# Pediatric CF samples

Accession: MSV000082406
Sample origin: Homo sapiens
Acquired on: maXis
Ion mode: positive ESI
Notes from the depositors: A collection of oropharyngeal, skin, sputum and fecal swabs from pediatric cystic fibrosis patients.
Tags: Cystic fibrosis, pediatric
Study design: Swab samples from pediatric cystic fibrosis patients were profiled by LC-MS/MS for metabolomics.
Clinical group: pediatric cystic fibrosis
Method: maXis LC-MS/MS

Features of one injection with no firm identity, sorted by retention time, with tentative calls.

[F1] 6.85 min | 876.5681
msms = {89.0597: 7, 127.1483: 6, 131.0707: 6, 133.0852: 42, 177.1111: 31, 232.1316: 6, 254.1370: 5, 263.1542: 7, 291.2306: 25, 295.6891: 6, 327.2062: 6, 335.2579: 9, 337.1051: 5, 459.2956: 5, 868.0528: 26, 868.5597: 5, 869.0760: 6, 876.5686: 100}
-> Small ions: 131.0707 C6H11O3+, 127.1483 C9H19+, 89.0597 C4H9O2+. Often a marker: 89.0597 (polyethylene glycol unit); isomers are possible.

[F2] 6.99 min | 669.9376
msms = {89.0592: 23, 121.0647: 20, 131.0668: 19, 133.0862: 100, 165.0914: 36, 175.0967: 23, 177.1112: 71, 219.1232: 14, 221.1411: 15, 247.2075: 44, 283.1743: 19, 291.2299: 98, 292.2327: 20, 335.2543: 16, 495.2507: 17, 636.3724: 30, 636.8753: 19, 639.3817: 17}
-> Small ions: 133.0862 C6H13O3+, 121.0647 C8H9O+, 89.0592 C4H9O2+. Often a marker: 133.0862 (polyethylene glycol unit), 89.0592 (polyethylene glycol unit); isomers are possible.

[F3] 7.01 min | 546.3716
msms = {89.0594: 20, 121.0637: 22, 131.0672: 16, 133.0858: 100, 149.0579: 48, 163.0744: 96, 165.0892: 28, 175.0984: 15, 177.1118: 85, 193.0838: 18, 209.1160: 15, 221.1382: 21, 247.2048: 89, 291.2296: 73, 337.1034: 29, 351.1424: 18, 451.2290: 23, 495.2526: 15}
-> Small ions: 133.0858 C6H13O3+, 89.0594 C4H9O2+. Often a marker: 133.0858 (polyethylene glycol unit), 89.0594 (polyethylene glycol unit); isomers are possible.

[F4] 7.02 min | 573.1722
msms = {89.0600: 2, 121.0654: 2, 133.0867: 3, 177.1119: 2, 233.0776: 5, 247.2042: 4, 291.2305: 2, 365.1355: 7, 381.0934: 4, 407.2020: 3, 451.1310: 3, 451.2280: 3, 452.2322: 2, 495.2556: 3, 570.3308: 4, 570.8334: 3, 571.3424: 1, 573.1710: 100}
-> Best ion formula, uncertain: C30H30NaO10+. A better scan would help confirm this.

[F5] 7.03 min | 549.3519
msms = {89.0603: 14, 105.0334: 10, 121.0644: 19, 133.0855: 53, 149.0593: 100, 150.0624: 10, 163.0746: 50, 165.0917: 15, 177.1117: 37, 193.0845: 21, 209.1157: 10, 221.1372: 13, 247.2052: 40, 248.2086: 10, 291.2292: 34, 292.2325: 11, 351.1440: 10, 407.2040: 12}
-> Small ions: 133.0855 C6H13O3+, 121.0644 C8H9O+. Often a marker: 133.0855 (polyethylene glycol unit); isomers are possible.

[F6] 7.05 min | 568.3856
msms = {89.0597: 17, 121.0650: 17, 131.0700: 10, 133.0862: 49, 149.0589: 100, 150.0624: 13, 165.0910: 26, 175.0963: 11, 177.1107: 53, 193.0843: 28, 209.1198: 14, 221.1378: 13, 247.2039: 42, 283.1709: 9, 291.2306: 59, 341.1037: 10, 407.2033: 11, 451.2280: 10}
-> Small ions: 165.0910 C10H13O2+, 133.0862 C6H13O3+, 131.0700 C6H11O3+, 121.0650 C8H9O+, 89.0597 C4H9O2+. Often a marker: 133.0862 (polyethylene glycol unit), 89.0597 (polyethylene glycol unit); isomers are possible.

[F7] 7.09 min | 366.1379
msms = {91.0523: 9, 105.0336: (90, "C7H5O+"), 107.0349: 4, 108.0454: 4, 163.0724: 11, 164.0787: 4, 176.1014: 4, 179.0014: 5, 182.9919: 8, 199.0324: 5, 201.0067: 6, 215.0152: 4, 219.0141: (8, "C7H7O8+"), 219.1085: 5, 241.2100: 4, 243.0981: 26, 244.1007: 4, 366.1389: (100, "C14H24NO10+ precursor")}
-> Best ion formula, uncertain: C14H24NO10+. Possibly formed in the source. Estimated probability 0.64.

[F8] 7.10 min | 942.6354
msms = {89.0595: (20, "C4H9O2+"), 131.0713: 10, 133.0856: (34, "C6H13O3+"), 175.0960: (12, "C8H15O4+"), 177.1126: (21, "C8H17O4+"), 191.1064: (10, "C12H15O2+"), 219.1220: (7, "C10H19O5+"), 221.1375: (6, "C10H21O5+"), 247.2048: (13, "C17H27O+"), 265.1620: 8, 273.2171: 7, 291.2287: 27, 292.2346: 8, 335.2591: (6, "C24H33N+•"), 365.1352: 10, 925.6129: 19, 926.6158: 9, 942.6351: (100, "C47H92NO17+ precursor")}
-> Best ion formula, uncertain: C47H92NO17+. Estimated probability 0.51.
Possible structures for C47H88O17 [M+NH4]+ (probability): 0.37 CCCCCCCCCc1ccc(OCCOCCOCCOCCOCCOCCOCCOCCOCCOCCOCCOCCOCCOCCOCCOCCO)cc1 | 0.63 something else

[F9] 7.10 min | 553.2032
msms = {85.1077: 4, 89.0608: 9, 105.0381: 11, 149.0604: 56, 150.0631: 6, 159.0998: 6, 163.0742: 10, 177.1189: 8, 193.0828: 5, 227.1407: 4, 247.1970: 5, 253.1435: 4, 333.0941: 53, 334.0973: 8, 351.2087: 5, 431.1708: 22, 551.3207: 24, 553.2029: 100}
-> Best ion formula, uncertain: C28H34NaO10+. A better scan would help confirm this.

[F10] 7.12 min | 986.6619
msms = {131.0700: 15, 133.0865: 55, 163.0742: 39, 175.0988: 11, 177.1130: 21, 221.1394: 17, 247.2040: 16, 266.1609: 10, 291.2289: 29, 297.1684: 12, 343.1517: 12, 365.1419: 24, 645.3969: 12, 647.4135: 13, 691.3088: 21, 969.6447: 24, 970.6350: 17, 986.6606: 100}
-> Best ion formula, uncertain: C49H96NO18+. A better scan would help confirm this.

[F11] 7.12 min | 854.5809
msms = {89.0594: (21, "C4H9O2+"), 133.0866: 69, 134.0877: 10, 175.0993: (11, "C11H13NO+•"), 177.1128: 41, 209.1166: (20, "C12H17O3+"), 211.1335: 14, 247.2062: (27, "C17H27O+"), 251.1307: (12, "C17H17NO+•"), 265.1666: (11, "C15H23NO3+•"), 291.2295: (76, "C19H31O2+"), 292.2368: 14, 309.1921: (19, "C17H27NO4+•"), 335.2593: (14, "C24H33N+•"), 365.1404: 25, 837.5544: (28, "C43H81O15+ (loss of NH3)"), 838.5571: 16, 854.5825: (100, "C43H84NO15+ precursor")}
-> Best ion formula, uncertain: C43H84NO15+. Likely class: Phenol ethers. Estimated probability 0.74.

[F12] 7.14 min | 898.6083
msms = {87.0456: 8, 89.0598: (15, "C4H9O2+"), 133.0850: (51, "C6H13O3+"), 165.0919: 12, 175.0975: 18, 177.1118: (15, "C8H17O4+"), 219.1188: 6, 222.1373: 7, 247.2057: (19, "C17H27O+"), 265.1627: (7, "C12H25O6+"), 273.2196: (10, "C19H29O+"), 291.2314: (45, "C19H31O2+"), 335.2620: 8, 365.1396: (9, "C25H19NO2+•"), 575.0776: 12, 881.5831: (26, "C45H85O16+ (loss of NH3)"), 882.5801: (7, "C44H84NO16+ (loss of CH4)"), 898.6058: (100, "C45H88NO16+ precursor")}
-> [M+NH4]+ of C45H84O16; best candidate, uncertain: CCCCCCCCCc1ccc(OCCOCCOCCOCCOCCOCCOCCOCCOCCOCCOCCOCCOCCOCCOCCO)cc1. A better scan would help confirm this. Estimated probability 0.62.
Possible structures for C45H84O16 [M+NH4]+ (probability): 0.62 CCCCCCCCCc1ccc(OCCOCCOCCOCCOCCOCCOCCOCCOCCOCCOCCOCCOCCOCCOCCO)cc1 | 0.38 something else

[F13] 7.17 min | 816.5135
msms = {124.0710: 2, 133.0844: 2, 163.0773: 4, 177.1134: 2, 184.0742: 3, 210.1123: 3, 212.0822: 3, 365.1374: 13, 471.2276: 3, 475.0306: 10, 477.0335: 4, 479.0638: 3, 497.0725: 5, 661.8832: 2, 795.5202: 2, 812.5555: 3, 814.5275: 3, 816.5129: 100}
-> Best ion formula, uncertain: C46H75NO9P+. A better scan would help confirm this.

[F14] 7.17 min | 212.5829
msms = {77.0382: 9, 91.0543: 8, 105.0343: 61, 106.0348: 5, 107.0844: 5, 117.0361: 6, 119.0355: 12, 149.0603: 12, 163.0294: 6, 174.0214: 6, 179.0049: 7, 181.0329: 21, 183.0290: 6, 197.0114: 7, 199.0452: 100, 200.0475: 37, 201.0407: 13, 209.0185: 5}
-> Not annotated.

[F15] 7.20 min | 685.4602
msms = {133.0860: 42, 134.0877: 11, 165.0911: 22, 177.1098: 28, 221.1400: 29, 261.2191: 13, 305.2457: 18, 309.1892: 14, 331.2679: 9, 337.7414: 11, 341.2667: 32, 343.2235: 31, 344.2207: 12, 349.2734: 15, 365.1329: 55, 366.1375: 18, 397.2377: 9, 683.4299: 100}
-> Small ions: 165.0911 C10H13O2+, 133.0860 C6H13O3+. Often a marker: 133.0860 (polyethylene glycol unit); isomers are possible.

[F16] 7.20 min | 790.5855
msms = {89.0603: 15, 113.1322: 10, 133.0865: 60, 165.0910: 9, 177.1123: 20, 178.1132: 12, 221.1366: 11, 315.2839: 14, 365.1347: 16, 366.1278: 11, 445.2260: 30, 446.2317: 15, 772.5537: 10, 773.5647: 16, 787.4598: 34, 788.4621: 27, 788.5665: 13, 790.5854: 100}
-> Best ion formula, uncertain: C39H84NO14+. A better scan would help confirm this.

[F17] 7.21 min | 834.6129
msms = {89.0601: (16, "C4H9O2+"), 101.0595: (12, "C5H9O2+"), 131.0656: 9, 133.0860: (68, "C6H13O3+"), 134.0882: 15, 177.1108: (34, "C8H17O4+"), 221.1396: (21, "C13H19NO2+•"), 271.2600: 19, 315.2834: 12, 327.1941: (13, "C21H27O3+"), 365.1331: 16, 493.2325: 11, 817.5889: (40, "C41H85O15+ (loss of NH3)"), 818.5909: 18, 831.4872: 14, 832.4908: 20, 832.5960: 18, 834.6162: (100, "C41H88NO15+ precursor")}
-> Best ion formula, uncertain: C41H88NO15+. A better scan would help confirm this. Estimated probability 0.74.

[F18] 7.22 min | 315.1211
msms = {77.0397: 5, 81.0715: 4, 105.0336: (100, "C7H5O+"), 106.0359: 6, 121.0998: 4, 132.0898: 3, 135.0864: 4, 137.0945: 3, 149.0591: (65, "C9H9O2+"), 150.0620: 18, 202.0235: 3, 215.0214: 3, 221.0898: 3, 251.0601: 3}
-> [M+H]+ of C18H18O5; best candidate, uncertain: Diethylene glycol dibenzoate, O=C(OCCOCCOC(=O)c1ccccc1)c1ccccc1. Likely class: Benzene and substituted derivatives. A better scan would help confirm this. Estimated probability 0.68.
Possible structures for C18H18O5 [M+H]+ (probability): 0.68 Diethylene glycol dibenzoate, O=C(OCCOCCOC(=O)c1ccccc1)c1ccccc1 | 0.32 something else

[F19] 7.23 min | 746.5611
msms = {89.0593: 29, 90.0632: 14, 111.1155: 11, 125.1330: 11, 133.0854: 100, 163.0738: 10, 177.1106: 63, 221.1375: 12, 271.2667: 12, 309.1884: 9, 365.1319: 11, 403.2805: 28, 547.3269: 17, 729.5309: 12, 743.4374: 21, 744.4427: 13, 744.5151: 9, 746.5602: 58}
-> C37H80NO13+; most likely C37H76O13 as [M+NH4]+. No structure assigned.

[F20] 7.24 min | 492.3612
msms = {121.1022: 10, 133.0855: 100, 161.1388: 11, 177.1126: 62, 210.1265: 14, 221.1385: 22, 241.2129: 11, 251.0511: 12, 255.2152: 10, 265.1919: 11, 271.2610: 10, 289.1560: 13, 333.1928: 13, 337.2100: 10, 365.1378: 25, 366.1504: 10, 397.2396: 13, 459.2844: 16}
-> Small ions: 161.1388 C6H17N4O+, 133.0855 C6H13O3+. Often a marker: 133.0855 (polyethylene glycol unit); isomers are possible.

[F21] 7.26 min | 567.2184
msms = {85.1115: 2, 89.0579: 3, 105.0312: (1, "C5H6NaO+"), 110.1033: 1, 133.0896: 5, 149.0616: 7, 177.1127: 2, 183.2120: 1, 233.0795: (3, "C13H13O4+"), 247.1994: 1, 347.1104: 20, 348.1127: 5, 365.1369: (4, "C22H21O5+"), 367.1416: 2, 375.1406: (2, "C18H24NaO7+"), 445.1763: 3, 549.3510: 1, 567.2169: (100, "C29H36NaO10+ precursor")}
-> Best ion formula, uncertain: C29H36NaO10+. A better scan would help confirm this. Estimated probability 0.82.

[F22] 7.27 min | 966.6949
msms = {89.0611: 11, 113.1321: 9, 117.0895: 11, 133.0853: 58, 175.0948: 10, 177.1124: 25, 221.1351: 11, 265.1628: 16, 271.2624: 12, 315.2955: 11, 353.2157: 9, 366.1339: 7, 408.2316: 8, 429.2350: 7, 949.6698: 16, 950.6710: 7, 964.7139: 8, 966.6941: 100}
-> Precursor loses NH3 to 949.6698. Small ions: 113.1321 C8H17+.

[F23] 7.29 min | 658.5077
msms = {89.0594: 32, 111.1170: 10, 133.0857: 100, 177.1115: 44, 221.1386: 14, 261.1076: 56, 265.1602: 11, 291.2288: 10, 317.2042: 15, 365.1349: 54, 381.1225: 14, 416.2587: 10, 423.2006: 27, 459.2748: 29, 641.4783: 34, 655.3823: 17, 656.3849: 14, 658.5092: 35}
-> C33H72NO11+; most likely C33H68O11 as [M+NH4]+. No structure assigned.

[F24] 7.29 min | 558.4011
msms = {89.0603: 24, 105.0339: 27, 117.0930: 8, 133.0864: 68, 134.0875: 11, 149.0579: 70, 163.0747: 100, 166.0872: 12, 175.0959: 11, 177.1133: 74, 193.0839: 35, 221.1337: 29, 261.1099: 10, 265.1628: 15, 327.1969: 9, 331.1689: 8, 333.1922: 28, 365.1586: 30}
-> Small ions: 89.0603 C4H9O2+. Often a marker: 89.0603 (polyethylene glycol unit); isomers are possible.

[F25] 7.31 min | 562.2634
msms = {105.0341: (39, "C7H5O+"), 127.0760: 11, 149.0596: (100, "C9H9O2+"), 150.0625: 13, 163.0748: (77, "C10H11O2+"), 164.0780: 12, 193.0856: (14, "C11H13O3+"), 365.1568: (11, "C19H25O7+"), 560.3515: 4}
-> C29H40NO10+; most likely C29H36O10 as [M+NH4]+. No structure assigned. Likely class: Benzene and substituted derivatives. Estimated probability 0.90.
